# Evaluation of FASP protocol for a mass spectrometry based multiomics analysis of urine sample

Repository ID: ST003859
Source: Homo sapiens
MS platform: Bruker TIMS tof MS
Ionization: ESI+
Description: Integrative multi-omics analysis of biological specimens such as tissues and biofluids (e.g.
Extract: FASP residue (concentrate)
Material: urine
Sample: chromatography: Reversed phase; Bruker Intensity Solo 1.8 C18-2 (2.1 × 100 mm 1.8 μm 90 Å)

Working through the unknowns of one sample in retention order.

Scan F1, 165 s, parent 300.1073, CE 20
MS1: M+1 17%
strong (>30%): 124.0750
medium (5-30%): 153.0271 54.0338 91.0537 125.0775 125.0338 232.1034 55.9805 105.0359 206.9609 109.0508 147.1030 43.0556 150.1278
Tentative composition C13H18NO7+. This scan alone may not settle the call. Estimated probability 0.73.
Assigned peaks: 54.0338 C3H4N+; 91.0537 C7H7+; 124.0750 C7H10NO+; 150.1278 C10H16N+

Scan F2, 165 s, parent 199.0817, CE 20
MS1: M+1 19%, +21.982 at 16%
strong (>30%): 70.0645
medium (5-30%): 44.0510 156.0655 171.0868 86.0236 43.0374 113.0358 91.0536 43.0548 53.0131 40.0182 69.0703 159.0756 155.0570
Tentative composition C7H11N4O3+. This scan alone may not settle the call. Estimated probability 0.74.
Assigned peaks: 40.0182 C2H2N+; 43.0548 C3H7+; 53.0131 C2HN2+; 69.0703 C5H9+; 70.0645 C4H8N+; 86.0236 C3H4NO2+; 159.0756 C6H11N2O3+ (loss of CN2); 171.0868 C6H11N4O2+ (loss of CO)

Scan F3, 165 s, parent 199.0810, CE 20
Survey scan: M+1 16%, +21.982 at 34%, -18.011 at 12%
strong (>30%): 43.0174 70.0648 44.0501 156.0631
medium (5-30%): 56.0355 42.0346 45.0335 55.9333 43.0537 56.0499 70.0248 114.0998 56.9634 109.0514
Tentative composition C7H11N4O3+. This scan alone may not settle the call. Estimated probability 0.74.
Assigned peaks: 42.0346 C2H4N+; 43.0174 C2H3O+; 43.0537 C3H7+; 44.0501 C2H6N+; 45.0335 C2H5O+; 56.0499 C3H6N+; 70.0648 C4H8N+; 156.0631 C5H8N4O2+•

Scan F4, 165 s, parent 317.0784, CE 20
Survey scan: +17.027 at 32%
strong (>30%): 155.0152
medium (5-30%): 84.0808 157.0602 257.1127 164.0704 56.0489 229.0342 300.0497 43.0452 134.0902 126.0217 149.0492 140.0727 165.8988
Tentative composition C12H17N2O6S+. Estimated probability 0.59.
Assigned peaks: 56.0489 C3H6N+; 84.0808 C5H10N+; 126.0217 C2H8NO3S+; 155.0152 C7H7O2S+; 157.0602 C6H9N2O3+; 164.0704 C9H10NO2+; 257.1127 C11H17N2O5+ (loss of COS)

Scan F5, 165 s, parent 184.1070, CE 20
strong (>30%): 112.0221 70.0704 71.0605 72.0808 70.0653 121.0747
The ion is C8H14N3O2+. This ion alone may not settle the call.

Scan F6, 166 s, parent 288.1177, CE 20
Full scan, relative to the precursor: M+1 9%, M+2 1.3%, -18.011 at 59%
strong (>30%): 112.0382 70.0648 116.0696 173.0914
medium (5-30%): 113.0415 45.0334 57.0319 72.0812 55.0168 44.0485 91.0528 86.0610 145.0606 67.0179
Tentative composition C11H18N3O6+. This spectrum alone may not be enough to confirm it. Estimated probability 0.83.
Ranked candidates for C11H17N3O6 [M+H]+: Asp-Gly-Pro, NC(CC(=O)O)C(=O)NCC(=O)N1CCCC1C(=O)O (0.16); NC(CC(=O)NCC(=O)N1CCCC1C(=O)O)C(=O)O (in silico) (0.10); none of these (0.74)
Assigned peaks: 44.0485 C2H6N+; 45.0334 C2H5O+; 55.0168 C3H3O+; 67.0179 C4H3O+; 70.0648 C4H8N+; 72.0812 C4H10N+; 112.0382 C5H6NO2+; 116.0696 C5H10NO2+; 145.0606 C5H9N2O3+; 173.0914 C7H13N2O3+

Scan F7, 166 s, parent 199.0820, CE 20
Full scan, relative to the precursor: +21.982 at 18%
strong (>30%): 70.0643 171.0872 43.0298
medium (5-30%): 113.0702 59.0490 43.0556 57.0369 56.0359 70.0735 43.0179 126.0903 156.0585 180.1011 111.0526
Tentative composition C7H11N4O3+. This scan alone may not settle the call. Estimated probability 0.74.
Assigned peaks: 43.0179 C2H3O+; 59.0490 C3H7O+; 70.0643 C4H8N+; 113.0702 C5H9N2O+ (loss of C2H2N2O2); 171.0872 C6H11N4O2+ (loss of CO)

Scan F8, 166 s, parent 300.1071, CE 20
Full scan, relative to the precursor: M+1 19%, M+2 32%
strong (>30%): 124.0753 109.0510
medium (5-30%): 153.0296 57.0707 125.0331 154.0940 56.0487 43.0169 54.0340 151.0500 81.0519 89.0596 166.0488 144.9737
Tentative composition C13H18NO7+. This scan alone may not settle the call. Estimated probability 0.73.
Assigned peaks: 43.0169 C2H3O+; 54.0340 C3H4N+; 56.0487 C3H6N+; 57.0707 C4H9+; 89.0596 C4H9O2+; 109.0510 C6H7NO+•; 124.0753 C7H10NO+; 166.0488 C8H8NO3+

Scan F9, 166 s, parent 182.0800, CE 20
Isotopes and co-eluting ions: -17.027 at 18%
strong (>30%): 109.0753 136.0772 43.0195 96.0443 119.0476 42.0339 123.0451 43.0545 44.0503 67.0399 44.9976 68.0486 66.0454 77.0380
Tentative composition C9H12NO3+.

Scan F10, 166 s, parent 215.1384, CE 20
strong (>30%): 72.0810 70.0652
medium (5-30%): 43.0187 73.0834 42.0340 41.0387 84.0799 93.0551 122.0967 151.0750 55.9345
Tentative composition C10H19N2O3+. Estimated probability 0.80. The spectrum may be mixed.
Assigned peaks: 41.0387 C3H5+; 42.0340 C2H4N+; 70.0652 C4H8N+; 72.0810 C4H10N+; 84.0799 C5H10N+; 93.0551 C3H9O3+; 122.0967 C8H12N+ (loss of C2H7NO3); 151.0750 C9H11O2+ (loss of CH8N2O)

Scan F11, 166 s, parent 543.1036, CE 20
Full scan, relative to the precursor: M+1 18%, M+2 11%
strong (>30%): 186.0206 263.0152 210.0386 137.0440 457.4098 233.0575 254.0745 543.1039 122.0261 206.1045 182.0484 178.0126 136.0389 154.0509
No confident formula. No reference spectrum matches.

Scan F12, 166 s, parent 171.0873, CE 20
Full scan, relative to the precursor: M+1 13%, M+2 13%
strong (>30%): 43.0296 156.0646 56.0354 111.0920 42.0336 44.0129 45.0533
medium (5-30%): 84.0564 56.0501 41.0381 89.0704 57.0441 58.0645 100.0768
Tentative composition C6H11N4O2+. This scan alone may not settle the call. Estimated probability 0.89.
Assigned peaks: 41.0381 C3H5+; 42.0336 C2H4N+; 44.0129 CH2NO+; 56.0501 C3H6N+; 57.0441 C2H5N2+; 58.0645 C3H8N+; 89.0704 C3H9N2O+ (loss of C3H2N2O)

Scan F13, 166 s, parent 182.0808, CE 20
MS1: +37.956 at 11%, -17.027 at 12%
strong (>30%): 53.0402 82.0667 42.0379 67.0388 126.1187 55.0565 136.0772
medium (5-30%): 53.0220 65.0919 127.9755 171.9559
The ion is C9H12NO3+. This scan alone may not settle the call. Much of the strong signal is not assigned to this ion.

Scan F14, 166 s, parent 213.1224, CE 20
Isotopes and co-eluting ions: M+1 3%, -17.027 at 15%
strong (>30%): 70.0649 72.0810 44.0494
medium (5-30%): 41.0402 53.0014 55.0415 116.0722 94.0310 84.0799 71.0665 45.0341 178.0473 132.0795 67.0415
Tentative composition C10H17N2O3+. Class: Carboxylic acids and derivatives. Estimated probability 0.81.
Assigned peaks: 44.0494 C2H6N+; 45.0341 C2H5O+; 53.0014 C3HO+; 70.0649 C4H8N+; 72.0810 C4H10N+; 84.0799 C5H10N+; 132.0795 C9H10N+ (loss of CH7NO3)

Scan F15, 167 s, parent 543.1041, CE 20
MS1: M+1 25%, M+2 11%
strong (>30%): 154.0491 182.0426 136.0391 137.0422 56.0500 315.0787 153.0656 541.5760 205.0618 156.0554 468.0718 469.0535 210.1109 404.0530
Losses from the precursor: C2H5NO2 to 468.0718. Fragments with one fitting formula: 156.0554 C9H6N3+, 154.0491 C7H8NO3+, 153.0656 C7H9N2O2+. No confident formula. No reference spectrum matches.

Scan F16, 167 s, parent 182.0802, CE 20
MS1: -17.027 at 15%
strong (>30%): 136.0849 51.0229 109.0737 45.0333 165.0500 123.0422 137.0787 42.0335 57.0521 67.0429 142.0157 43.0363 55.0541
Tentative composition C9H12NO3+.

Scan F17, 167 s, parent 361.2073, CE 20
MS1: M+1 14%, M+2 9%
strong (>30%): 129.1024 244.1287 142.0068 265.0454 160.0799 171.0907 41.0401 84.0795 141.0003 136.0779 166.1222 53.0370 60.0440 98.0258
Fragments with one fitting formula: 166.1222 C10H16NO+, 60.0440 C2H6NO+. No confident formula. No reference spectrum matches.

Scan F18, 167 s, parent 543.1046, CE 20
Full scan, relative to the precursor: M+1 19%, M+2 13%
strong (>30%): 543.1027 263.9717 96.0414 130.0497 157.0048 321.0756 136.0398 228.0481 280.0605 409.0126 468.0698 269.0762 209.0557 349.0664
Fragments with one fitting formula: 130.0497 C5H8NO3+. No confident formula. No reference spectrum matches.

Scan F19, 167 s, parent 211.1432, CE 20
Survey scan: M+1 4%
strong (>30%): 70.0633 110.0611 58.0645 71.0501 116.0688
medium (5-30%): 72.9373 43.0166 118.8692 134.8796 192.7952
Tentative composition C11H19N2O2+. Much of the strong signal is not assigned to this ion.

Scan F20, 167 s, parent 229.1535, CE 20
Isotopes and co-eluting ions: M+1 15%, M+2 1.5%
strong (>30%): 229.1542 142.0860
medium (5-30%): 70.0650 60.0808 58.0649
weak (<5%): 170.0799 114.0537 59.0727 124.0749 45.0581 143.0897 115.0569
Tentatively Tmap, CC(C(=O)N1CCCC1C(=O)[O-])[N+](C)(C)C (C11H21N2O3, [M]+). Class: Carboxylic acids and derivatives. Estimated probability 0.70.
Ranked candidates for C11H20N2O3 [M]+: Tmap, CC(C(=O)N1CCCC1C(=O)[O-])[N+](C)(C)C (0.70); none of these (0.30)
Assigned peaks: 58.0649 C3H8N+; 60.0808 C3H10N+; 70.0650 C4H8N+; 114.0537 C5H8NO2+; 124.0749 C7H10NO+; 142.0860 C7H12NO2+ (loss of C4H9NO); 170.0799 C8H12NO3+ (loss of C3H9N); 229.1542 precursor

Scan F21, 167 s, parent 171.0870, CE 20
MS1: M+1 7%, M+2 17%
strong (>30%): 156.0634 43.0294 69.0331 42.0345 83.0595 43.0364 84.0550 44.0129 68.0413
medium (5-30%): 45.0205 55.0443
Tentative composition C6H11N4O2+. Estimated probability 0.82.
Assigned peaks: 42.0345 C2H4N+; 44.0129 CH2NO+; 69.0331 C4H5O+; 83.0595 C4H7N2+ (loss of C2H4N2O2); 84.0550 C3H6N3+ (loss of C3H5NO2); 156.0634 C5H8N4O2+•

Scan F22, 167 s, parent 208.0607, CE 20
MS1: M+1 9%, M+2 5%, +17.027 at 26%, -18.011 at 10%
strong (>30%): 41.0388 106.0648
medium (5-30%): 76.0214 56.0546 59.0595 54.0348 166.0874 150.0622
Fragments with one fitting formula: 106.0648 C7H8N+, 41.0388 C3H5+. No confident formula. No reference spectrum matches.

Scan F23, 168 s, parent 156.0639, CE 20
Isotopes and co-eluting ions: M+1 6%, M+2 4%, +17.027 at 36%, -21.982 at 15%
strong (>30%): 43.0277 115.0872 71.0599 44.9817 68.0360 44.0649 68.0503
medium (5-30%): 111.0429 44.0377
Losses from the precursor: CH3NO to 111.0429. No confident formula. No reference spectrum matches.

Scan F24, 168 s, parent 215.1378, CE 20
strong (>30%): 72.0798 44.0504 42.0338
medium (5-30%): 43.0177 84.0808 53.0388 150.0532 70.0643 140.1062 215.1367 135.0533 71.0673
Tentative composition C10H19N2O3+. This scan alone may not settle the call. Estimated probability 0.78. The spectrum may be mixed.
Assigned peaks: 42.0338 C2H4N+; 43.0177 C2H3O+; 53.0388 C4H5+; 70.0643 C4H8N+; 72.0798 C4H10N+; 84.0808 C5H10N+; 140.1062 C8H14NO+ (loss of C2H5NO2); 215.1367 precursor

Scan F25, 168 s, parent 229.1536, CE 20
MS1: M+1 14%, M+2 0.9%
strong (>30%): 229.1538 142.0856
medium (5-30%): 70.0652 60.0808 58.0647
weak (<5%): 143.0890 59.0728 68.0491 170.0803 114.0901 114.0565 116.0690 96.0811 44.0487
Tentatively Tmap, CC(C(=O)N1CCCC1C(=O)[O-])[N+](C)(C)C (C11H21N2O3, [M]+). Class: Carboxylic acids and derivatives. Estimated probability 0.69.
Ranked candidates for C11H20N2O3 [M]+: Tmap, CC(C(=O)N1CCCC1C(=O)[O-])[N+](C)(C)C (0.69); none of these (0.31)
Assigned peaks: 58.0647 C3H8N+; 60.0808 C3H10N+; 68.0491 C4H6N+; 70.0652 C4H8N+; 114.0901 C6H12NO+; 142.0856 C7H12NO2+ (loss of C4H9NO); 170.0803 C8H12NO3+ (loss of C3H9N); 229.1538 precursor

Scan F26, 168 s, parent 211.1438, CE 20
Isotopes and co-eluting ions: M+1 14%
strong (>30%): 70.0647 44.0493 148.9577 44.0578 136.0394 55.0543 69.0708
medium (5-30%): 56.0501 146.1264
Tentative composition C11H19N2O2+. Estimated probability 0.58.
Ranked candidates for C11H18N2O2 [M+H]+: Cyclo(proline-leucine), CC(C)CC1NC(=O)C2CCCN2C1=O (0.13); none of these (0.87)
Assigned peaks: 44.0493 C2H6N+; 55.0543 C4H7+; 56.0501 C3H6N+; 70.0647 C4H8N+

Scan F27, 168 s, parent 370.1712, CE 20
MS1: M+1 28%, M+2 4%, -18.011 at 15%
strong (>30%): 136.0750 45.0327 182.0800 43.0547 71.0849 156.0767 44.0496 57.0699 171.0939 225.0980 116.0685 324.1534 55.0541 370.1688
Fragments with one fitting formula: 136.0750 C8H10NO+, 71.0849 C5H11+, 57.0699 C4H9+, 55.0541 C4H7+, 45.0327 C2H5O+, 44.0496 C2H6N+. Commonly read as 136.0750 (tyrosine immonium), though other structures fit. No confident formula. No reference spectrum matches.

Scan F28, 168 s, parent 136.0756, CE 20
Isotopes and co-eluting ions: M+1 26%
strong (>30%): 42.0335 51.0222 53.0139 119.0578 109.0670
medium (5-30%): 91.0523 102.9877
Fragments with one fitting formula: 51.0222 C4H3+, 42.0335 C2H4N+. No confident formula. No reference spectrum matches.

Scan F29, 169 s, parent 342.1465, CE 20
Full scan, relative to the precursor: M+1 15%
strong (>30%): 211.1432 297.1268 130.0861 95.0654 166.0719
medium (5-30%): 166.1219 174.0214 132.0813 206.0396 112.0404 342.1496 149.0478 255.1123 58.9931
Fragments with one fitting formula: 166.1219 C10H16NO+, 130.0861 C6H12NO2+. No confident formula. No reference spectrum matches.
